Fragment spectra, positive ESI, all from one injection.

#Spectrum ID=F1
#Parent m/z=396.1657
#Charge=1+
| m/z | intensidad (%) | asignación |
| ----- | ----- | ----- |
| 176.1074 | 18 | C11H14NO+ |
| 178.0864 | 28 | C10H12NO2+ |
| 186.0916 | 37 | C12H12NO+ |
| 188.1075 | 14 | C12H14NO+ |
| 204.1022 | 56 | C12H14NO2+ |
| 205.1081 | 12 |  |
| 222.1126 | 31 | C12H16NO3+ |
| 228.1019 | 17 | C14H14NO2+ |
| 250.1074 | 36 | C13H16NO4+ |
| 256.0966 | 14 |  |
| 300.0871 | 30 | C16H14NO5+ (C3H12O3 lost) |
| 318.0972 | 18 | C16H16NO6+ (C3H10O2 lost) |
| 332.1126 | 18 | C17H18NO6+ (C2H8O2 lost) |
| 346.1292 | 18 | C18H20NO6+ (CH6O2 lost) |
| 350.1604 | 39 | C18H24NO6+ (CH2O2 lost) |
| 368.1709 | 100 | C18H26NO7+ (CO lost) |
| 369.1747 | 20 |  |
| 396.1663 | 21 | C19H26NO8+ (precursor) |
ID: Ion C19H26NO8+, likely [M+H]+ of C19H25NO8; structure open. Confidence 0.89. Retention 142 s.

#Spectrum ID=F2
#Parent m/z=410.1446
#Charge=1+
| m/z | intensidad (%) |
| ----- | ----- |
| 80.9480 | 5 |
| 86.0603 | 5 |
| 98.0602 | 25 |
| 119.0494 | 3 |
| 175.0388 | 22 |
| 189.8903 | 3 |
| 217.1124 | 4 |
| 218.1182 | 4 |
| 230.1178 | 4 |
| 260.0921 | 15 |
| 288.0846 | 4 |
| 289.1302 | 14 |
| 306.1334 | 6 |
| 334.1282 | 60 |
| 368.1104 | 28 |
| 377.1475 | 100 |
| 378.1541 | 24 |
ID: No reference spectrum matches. Tentative formulas, best first: C19H24NO9+ (score 0.62, explains 91%). Under C19H24NO9+: fragments: 334.1282 C17H20NO6+, 306.1334 C16H20NO5+, 260.0921 C14H14NO4+, 175.0388 C10H7O3+. Retention 142 s.

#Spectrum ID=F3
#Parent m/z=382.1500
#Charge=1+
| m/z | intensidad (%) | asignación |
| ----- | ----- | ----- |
| 176.1070 | 32 | C11H14NO+ |
| 194.0811 | 12 | C10H12NO3+ |
| 204.1021 | 32 | C12H14NO2+ |
| 219.0653 | 16 | C12H11O4+ |
| 222.1127 | 62 | C12H16NO3+ |
| 223.1160 | 8 |  |
| 228.1020 | 8 | C14H14NO2+ |
| 232.0969 | 10 | C13H14NO3+ |
| 250.1074 | 7 | C13H16NO4+ |
| 256.0970 | 10 | C15H14NO3+ |
| 274.1071 | 10 | C15H16NO4+ |
| 292.1176 | 100 | C15H18NO5+ (C3H6O3 lost) |
| 293.1208 | 16 |  |
| 320.1491 | 16 | C17H22NO5+ (CH2O3 lost) |
| 338.1596 | 81 | C17H24NO6+ (CO2 lost) |
| 339.1637 | 16 |  |
| 364.1390 | 21 | C18H22NO7+ (H2O lost) |
| 382.1511 | 33 | C18H24NO8+ (precursor) |
ID: Ion C18H24NO8+, likely [M+H]+ of C18H23NO8; structure open. Confidence 0.87. Retention 134 s.

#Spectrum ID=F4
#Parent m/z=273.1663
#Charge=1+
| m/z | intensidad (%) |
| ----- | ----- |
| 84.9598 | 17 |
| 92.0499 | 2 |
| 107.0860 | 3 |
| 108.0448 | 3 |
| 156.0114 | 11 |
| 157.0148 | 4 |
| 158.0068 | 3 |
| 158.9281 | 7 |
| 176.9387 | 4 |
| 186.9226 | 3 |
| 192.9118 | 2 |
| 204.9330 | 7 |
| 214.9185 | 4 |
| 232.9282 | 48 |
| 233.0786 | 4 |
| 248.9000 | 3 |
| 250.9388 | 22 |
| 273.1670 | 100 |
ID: Likely inorganic or metal-containing ion. Confidence 0.80. Retention 127 s.

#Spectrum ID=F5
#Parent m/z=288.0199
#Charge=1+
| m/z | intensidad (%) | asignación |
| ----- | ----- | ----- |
| 68.0499 | 2 |  |
| 92.0496 | 27 | C6H6N+ |
| 93.0529 | 3 |  |
| 108.0445 | 40 | C6H6NO+ |
| 109.0479 | 4 |  |
| 110.0601 | 3 |  |
| 132.0138 | 4 |  |
| 156.0115 | 100 | C6H6NO2S+ |
| 157.0151 | 10 |  |
| 158.0069 | 20 |  |
| 288.0203 | 3 | C10H11ClN3O3S+ (precursor) |
ID: [M+H]+ of C10H10ClN3O3S; best candidate, uncertain: Cc1onc(NS(=O)(=O)c2ccc(N)cc2)c1Cl. Confidence 0.67. Retention 130 s.
Chance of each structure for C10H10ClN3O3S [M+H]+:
Cc1onc(NS(=O)(=O)c2ccc(N)cc2)c1Cl, p=67%
not listed, p=33%

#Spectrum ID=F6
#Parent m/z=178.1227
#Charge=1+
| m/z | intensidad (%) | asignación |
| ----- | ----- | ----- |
| 55.9349 | 1 |  |
| 58.0656 | 19 | C3H8N+ dimethyliminium |
| 59.0496 | 1 |  |
| 59.0734 | 1 |  |
| 73.0288 | 5 |  |
| 88.0216 | 2 |  |
| 91.0543 | 10 | C7H7+ (C4H9NO lost) |
| 105.0337 | 7 | C7H5O+ benzoyl |
| 119.0492 | 45 | C8H7O+ from *CC(=O)c1ccccc1 |
| 120.0527 | 4 |  |
| 128.9509 | 4 |  |
| 135.9452 | 1 |  |
| 146.9612 | 2 |  |
| 147.0443 | 2 |  |
| 149.0233 | 1 |  |
| 155.9749 | 2 |  |
| 161.0601 | 2 |  |
| 178.1227 | 100 | C11H16NO+ (precursor) |
ID: Likely trimethyl(phenacyl)azanium, C[N+](C)(C)CC(=O)c1ccccc1 (C11H16NO, [M]+). Confidence 0.77. Retention 143 s.
Chance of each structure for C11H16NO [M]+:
trimethyl(phenacyl)azanium, C[N+](C)(C)CC(=O)c1ccccc1, p=77%
not listed, p=23%

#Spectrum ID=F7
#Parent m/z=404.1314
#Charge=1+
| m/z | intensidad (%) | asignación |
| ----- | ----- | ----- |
| 89.0601 | 8 | C4H9O2+ |
| 95.0436 | 7 |  |
| 101.8619 | 7 |  |
| 226.0846 | 11 | C12H13NNaO2+ |
| 232.9299 | 8 |  |
| 256.0665 | 8 |  |
| 332.0741 | 10 | C14H15NNaO7+ (C4H8O lost) |
| 358.0883 | 8 | C16H17NNaO7+ (C2H6O lost) |
| 372.1070 | 46 | C17H19NNaO7+ (CH4O lost) |
| 382.7497 | 8 |  |
| 383.7924 | 9 |  |
| 404.1326 | 100 | C18H23NNaO8+ (precursor) |
ID: Ion C18H23NNaO8+, likely [M+Na]+ of C18H23NO8; structure open. Another ion of the same compound would help confirm this. Confidence 0.80. Retention 137 s.

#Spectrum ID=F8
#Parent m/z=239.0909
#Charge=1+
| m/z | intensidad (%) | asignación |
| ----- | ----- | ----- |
| 57.0341 | 5 | C3H5O+ |
| 59.0496 | 78 | C3H7O+ |
| 59.0609 | 46 |  |
| 60.0560 | 6 |  |
| 60.0812 | 25 |  |
| 73.0288 | 13 | C3H5O2+ |
| 84.9597 | 6 |  |
| 87.0442 | 38 | C4H7O2+ |
| 89.0599 | 69 | C4H9O2+ |
| 105.0336 | 100 | C7H5O+ |
| 106.0369 | 6 |  |
| 117.0908 | 5 | C6H13O2+ |
| 133.0860 | 29 | C6H13O3+ |
| 149.0599 | 6 | C9H9O2+ (CH7NaO3 lost) |
| 163.0755 | 91 | C10H11O2+ (H5NaO3 lost) |
| 164.0789 | 18 |  |
| 195.1228 | 16 |  |
| 239.0891 | 75 | C10H16NaO5+ (precursor) |
ID: Ion formula probably C10H16NaO5+. Another ion of the same compound would help confirm this. Confidence 0.57. Retention 127 s.

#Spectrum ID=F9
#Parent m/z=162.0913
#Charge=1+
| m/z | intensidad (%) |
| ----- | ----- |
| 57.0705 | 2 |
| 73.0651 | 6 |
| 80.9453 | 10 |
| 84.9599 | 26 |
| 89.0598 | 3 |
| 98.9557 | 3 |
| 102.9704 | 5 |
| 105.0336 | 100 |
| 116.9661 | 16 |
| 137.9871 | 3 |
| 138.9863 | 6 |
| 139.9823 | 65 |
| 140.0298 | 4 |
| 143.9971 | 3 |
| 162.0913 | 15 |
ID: Composition C10H12NO+; not identified further. Much of the strong signal is not assigned to this ion. Retention 128 s.

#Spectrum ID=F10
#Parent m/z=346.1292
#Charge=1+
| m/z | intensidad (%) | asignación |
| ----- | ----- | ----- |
| 80.9482 | 4 |  |
| 149.0595 | 5 | C9H9O2+ |
| 188.1078 | 2 |  |
| 200.1071 | 3 |  |
| 214.0862 | 29 | C13H12NO2+ |
| 228.1022 | 22 | C14H14NO2+ |
| 238.0865 | 2 |  |
| 256.0966 | 11 | C15H14NO3+ (C3H6O3 lost) |
| 300.0862 | 100 | C16H14NO5+ (C2H6O lost) |
| 301.0897 | 21 |  |
| 318.0964 | 26 | C16H16NO6+ (C2H4 lost) |
| 319.1017 | 5 |  |
ID: Ion C18H20NO6+, likely [M+H]+ of C18H19NO6; structure open. This scan alone may not settle the call. Confidence 0.73. Retention 139 s.

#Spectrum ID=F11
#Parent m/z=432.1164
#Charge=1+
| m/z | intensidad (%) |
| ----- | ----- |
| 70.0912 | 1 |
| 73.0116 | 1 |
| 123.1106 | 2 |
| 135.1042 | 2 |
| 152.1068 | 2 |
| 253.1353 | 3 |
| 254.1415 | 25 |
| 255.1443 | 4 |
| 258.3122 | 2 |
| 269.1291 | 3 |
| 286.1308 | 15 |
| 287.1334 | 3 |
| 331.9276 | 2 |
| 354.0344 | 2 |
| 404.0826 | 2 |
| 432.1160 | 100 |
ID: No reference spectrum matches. Formula: undetermined. Retention 127 s.

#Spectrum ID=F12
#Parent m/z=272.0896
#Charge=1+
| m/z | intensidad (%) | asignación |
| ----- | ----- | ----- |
| 84.9598 | 3 |  |
| 92.0496 | 2 | C6H6N+ |
| 108.0445 | 2 | C6H6NO+ |
| 150.0922 | 2 | C9H12NO+ |
| 156.0116 | 11 |  |
| 160.1121 | 7 | C11H14N+ |
| 174.0884 | 2 | C9H13NNaO+ (C4H2O3 lost) |
| 178.0866 | 7 | C10H12NO2+ (C3H3NaO2 lost) |
| 192.9114 | 3 |  |
| 200.1072 | 3 |  |
| 204.1009 | 2 |  |
| 210.0883 | 2 | C12H13NNaO+ (CH2O3 lost) |
| 210.9214 | 2 |  |
| 228.0995 | 2 | C12H15NNaO2+ (CO2 lost) |
| 230.1410 | 3 |  |
| 243.0864 | 3 | C12H14NNaO3+• |
| 248.9013 | 2 |  |
| 272.0894 | 100 | C13H15NNaO4+ (precursor) |
ID: Ion C13H15NNaO4+, likely [M+Na]+ of C13H15NO4; structure open. Confidence 0.81. Retention 142 s.

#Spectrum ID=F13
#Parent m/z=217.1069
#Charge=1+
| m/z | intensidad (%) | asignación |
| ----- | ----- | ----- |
| 55.0548 | 11 | C4H7+ |
| 83.0493 | 16 | C5H7O+ |
| 85.0651 | 5 | C5H9O+ |
| 89.0598 | 7 | C4H9O2+ |
| 101.0599 | 12 | C5H9O2+ |
| 105.0339 | 20 | C7H5O+ |
| 111.0443 | 42 | C6H7O2+ |
| 129.0548 | 18 | C6H9O3+ (C4H8O2 lost) |
| 149.0131 | 6 |  |
| 155.0704 | 62 | C8H11O3+ (C2H6O2 lost) |
| 157.0261 | 5 |  |
| 173.0811 | 63 | C8H13O4+ (C2H4O lost) |
| 174.0852 | 11 |  |
| 176.9724 | 5 |  |
| 177.0071 | 6 |  |
| 194.9435 | 14 |  |
| 199.0966 | 7 | C10H15O4+ (H2O lost) |
| 217.1061 | 100 | C10H17O5+ (precursor) |
ID: Ion C10H17O5+, likely [M+H]+ of C10H16O5; structure open. Confidence 0.77. Retention 128 s.
Chance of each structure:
Lactone G (AA-DEG), O=C1CCCCC(=O)OCCOCCO1 as [M+H]+, p=30%
bis(2-hydroxyethyl) hexanedioate, O=C(CCCCC(=O)OCCO)OCCO as [M+H-H2O]+, p=17%
not listed, p=53%

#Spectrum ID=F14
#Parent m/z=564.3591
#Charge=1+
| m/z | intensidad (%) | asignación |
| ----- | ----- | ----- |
| 87.0441 | 6 | C4H7O2+ |
| 89.0599 | 100 | C4H9O2+ |
| 133.0861 | 62 | C6H13O3+ |
| 170.9231 | 3 |  |
| 177.1115 | 19 | C8H17O4+ |
| 192.8145 | 3 |  |
ID: [M+NH4]+ of C24H50O13; best candidate, uncertain: dodecaethylene glycol, OCCOCCOCCOCCOCCOCCOCCOCCOCCOCCOCCOCCO. Class: Organooxygen compounds. Confidence 0.69. Retention 126 s.
Chance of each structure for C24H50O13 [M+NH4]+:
dodecaethylene glycol, OCCOCCOCCOCCOCCOCCOCCOCCOCCOCCOCCOCCO, p=69%
not listed, p=31%

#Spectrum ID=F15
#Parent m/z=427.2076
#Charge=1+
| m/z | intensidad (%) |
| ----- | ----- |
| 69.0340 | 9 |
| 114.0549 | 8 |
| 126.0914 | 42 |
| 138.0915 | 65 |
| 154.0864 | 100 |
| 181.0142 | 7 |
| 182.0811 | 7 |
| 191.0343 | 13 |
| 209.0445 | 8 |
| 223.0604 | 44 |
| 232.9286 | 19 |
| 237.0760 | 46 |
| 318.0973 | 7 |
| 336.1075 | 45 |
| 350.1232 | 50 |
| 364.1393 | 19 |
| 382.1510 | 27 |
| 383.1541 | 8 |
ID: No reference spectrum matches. Tentative formulas, best first: C20H31N2O8+ (score 0.10, explains 80%). Precursor loses C2H7N to 382.1510. Fragments with one fitting formula: 114.0549 C5H8NO2+, 69.0340 C4H5O+. Retention 143 s.

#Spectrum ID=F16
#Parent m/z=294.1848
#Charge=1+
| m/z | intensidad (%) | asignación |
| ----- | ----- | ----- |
| 58.0656 | 33 | C3H8N+ dimethyliminium |
| 84.0810 | 13 | C5H10N+ |
| 117.0700 | 3 |  |
| 153.0699 | 3 |  |
| 191.0857 | 11 | C15H11+ |
| 205.1015 | 8 | C16H13+ (C4H11NO lost) |
| 215.0855 | 3 |  |
| 216.0936 | 20 | C17H12+• |
| 217.0968 | 4 |  |
| 229.1018 | 3 |  |
| 231.1171 | 35 | C18H15+ (C2H9NO lost) |
| 232.1205 | 7 |  |
| 233.1324 | 2 |  |
| 276.1744 | 100 | C20H22N+ (H2O lost) |
| 277.1777 | 24 |  |
| 294.1848 | 29 | C20H24NO+ (precursor) |
ID: Likely E-10-Hydroxyamitriptyline, CN(C)CCC=C1c2ccccc2CC(O)c2ccccc21 (C20H23NO, [M+H]+). Class: Dibenzocycloheptenes. Confidence 0.73. Retention 141 s.
Chance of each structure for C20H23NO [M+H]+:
E-10-Hydroxyamitriptyline, CN(C)CCC=C1c2ccccc2CC(O)c2ccccc21, p=73%
CN(C)CCCC1(O)c2ccccc2C=Cc2ccccc21, p=5%
not listed, p=22%

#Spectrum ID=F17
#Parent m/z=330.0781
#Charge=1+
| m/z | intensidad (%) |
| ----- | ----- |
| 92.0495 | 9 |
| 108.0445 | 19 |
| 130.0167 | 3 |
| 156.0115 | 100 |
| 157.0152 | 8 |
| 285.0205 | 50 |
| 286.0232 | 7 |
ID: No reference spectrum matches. Formula: undetermined. Precursor loses C2H7N to 285.0205. Fragments with one fitting formula: 92.0495 C6H6N+. Retention 131 s.

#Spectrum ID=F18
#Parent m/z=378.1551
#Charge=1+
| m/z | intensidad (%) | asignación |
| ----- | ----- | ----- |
| 162.0916 | 2 |  |
| 170.0813 | 3 |  |
| 194.1176 | 9 | C11H16NO2+ |
| 201.1148 | 5 |  |
| 216.1022 | 3 |  |
| 272.0914 | 9 | C15H14NO4+ |
| 273.0975 | 4 |  |
| 290.1022 | 6 | C15H16NO5+ (C4H8O2 lost) |
| 332.1127 | 100 | C17H18NO6+ (C2H6O lost) |
| 333.1159 | 20 |  |
| 350.1238 | 86 | C17H20NO7+ (C2H4 lost) |
| 351.1271 | 18 |  |
ID: Ion formula probably C19H24NO7+. Confidence 0.75. Retention 140 s.

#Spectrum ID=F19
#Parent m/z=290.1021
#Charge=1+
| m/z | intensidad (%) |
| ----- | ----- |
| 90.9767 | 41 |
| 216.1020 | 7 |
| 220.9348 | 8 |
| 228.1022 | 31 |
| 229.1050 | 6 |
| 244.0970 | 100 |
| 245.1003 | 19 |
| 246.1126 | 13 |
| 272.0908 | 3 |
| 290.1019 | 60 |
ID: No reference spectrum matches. Formula: undetermined. Precursor loses CO2 to 246.1126, CH2O2 to 244.0970. Retention 142 s.

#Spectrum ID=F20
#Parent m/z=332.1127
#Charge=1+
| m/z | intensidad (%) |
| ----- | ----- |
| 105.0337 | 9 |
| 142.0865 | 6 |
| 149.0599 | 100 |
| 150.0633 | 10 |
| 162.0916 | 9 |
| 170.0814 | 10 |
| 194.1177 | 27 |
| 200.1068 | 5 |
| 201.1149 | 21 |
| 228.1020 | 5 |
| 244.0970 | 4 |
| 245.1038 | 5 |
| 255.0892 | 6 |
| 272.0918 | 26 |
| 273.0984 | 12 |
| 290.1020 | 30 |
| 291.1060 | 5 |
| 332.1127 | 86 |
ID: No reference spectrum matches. Tentative formulas, best first: C17H18NO6+ (score 0.89, explains 87%). If right, neutral C17H17NO6, [M+H]+. Under C17H18NO6+: fragment formulas: 290.1020 C15H16NO5+, 272.0918 C15H14NO4+, 244.0970 C14H14NO3+, 228.1020 C14H14NO2+, 200.1068 C13H14NO+, 170.0814 C8H12NO3+, 162.0916 C10H12NO+, 149.0599 C9H9O2+, 142.0865 C7H12NO2+, 105.0337 C7H5O+. Precursor loses C2H2O to 290.1020, C2H4O2 to 272.0918. Retention 141 s.

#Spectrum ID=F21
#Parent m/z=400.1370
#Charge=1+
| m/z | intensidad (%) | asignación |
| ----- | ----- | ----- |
| 142.0865 | 5 | C7H12NO2+ |
| 151.0367 | 2 | C6H8NaO3+ |
| 162.0914 | 3 | C10H12NO+ |
| 164.1072 | 13 | C10H14NO+ |
| 165.1109 | 1 |  |
| 170.0812 | 6 | C8H12NO3+ |
| 192.0632 | 10 | C8H11NNaO3+ |
| 194.1177 | 13 | C11H16NO2+ |
| 195.1211 | 2 |  |
| 207.0266 | 22 | C8H8NaO5+ |
| 208.0303 | 2 |  |
| 216.1003 | 1 | C11H15NNaO2+ |
| 222.1126 | 5 | C12H16NO3+ |
| 251.0918 | 4 | C13H15O5+ |
| 340.1158 | 2 | C17H19NNaO5+ (C2H4O2 lost) |
| 354.0950 | 8 | C17H17NNaO6+ (C2H6O lost) |
| 355.0973 | 2 |  |
| 400.1371 | 100 | C19H23NNaO7+ (precursor) |
ID: Ion formula probably C19H23NNaO7+. Another ion of the same compound would help confirm this. Confidence 0.74. Retention 141 s.

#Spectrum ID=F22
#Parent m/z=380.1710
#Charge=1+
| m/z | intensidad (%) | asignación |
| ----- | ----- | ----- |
| 191.0942 | 11 | C11H13NO2+• |
| 206.1178 | 100 | C12H16NO2+ |
| 207.1211 | 14 |  |
| 320.1495 | 4 | C17H22NO5+ (C2H4O2 lost) |
| 380.1702 | 3 | C19H26NO7+ (precursor) |
ID: Ion C19H26NO7+, likely [M+H]+ of C19H25NO7; structure open. Confidence 0.77. Retention 138 s.

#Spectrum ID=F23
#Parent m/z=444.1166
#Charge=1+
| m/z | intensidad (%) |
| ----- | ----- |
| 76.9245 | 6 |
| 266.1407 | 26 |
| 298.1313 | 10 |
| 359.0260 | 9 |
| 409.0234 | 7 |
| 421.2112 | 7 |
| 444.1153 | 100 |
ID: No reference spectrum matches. Tentative formulas, best first: C15H26NO12S+ (score 0.18, explains 60%). Retention 126 s.

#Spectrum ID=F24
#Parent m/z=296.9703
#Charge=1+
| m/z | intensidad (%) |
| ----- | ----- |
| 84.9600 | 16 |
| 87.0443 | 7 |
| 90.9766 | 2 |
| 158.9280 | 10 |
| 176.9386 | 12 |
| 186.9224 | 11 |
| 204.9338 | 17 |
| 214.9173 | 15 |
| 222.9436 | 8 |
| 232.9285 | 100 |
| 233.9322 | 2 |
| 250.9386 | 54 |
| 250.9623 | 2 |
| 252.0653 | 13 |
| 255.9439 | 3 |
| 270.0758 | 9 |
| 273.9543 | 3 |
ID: Likely inorganic or metal-containing ion. Confidence 0.80. Retention 135 s.

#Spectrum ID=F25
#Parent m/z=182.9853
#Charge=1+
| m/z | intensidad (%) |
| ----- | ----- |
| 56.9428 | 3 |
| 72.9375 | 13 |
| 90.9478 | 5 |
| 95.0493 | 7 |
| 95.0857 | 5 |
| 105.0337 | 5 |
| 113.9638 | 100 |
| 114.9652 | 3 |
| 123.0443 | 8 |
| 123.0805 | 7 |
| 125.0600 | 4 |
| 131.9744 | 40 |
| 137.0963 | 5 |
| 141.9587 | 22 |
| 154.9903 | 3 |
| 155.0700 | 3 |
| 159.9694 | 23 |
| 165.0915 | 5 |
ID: Likely inorganic or metal-containing ion. Confidence 0.80. Retention 138 s.

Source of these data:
Organism: Homo sapiens
Instrument: Q Exactive
Sample: extract: ethanol-water (9:1); method: C18 reverse phase, positive ESI, Q Exactive
Accession: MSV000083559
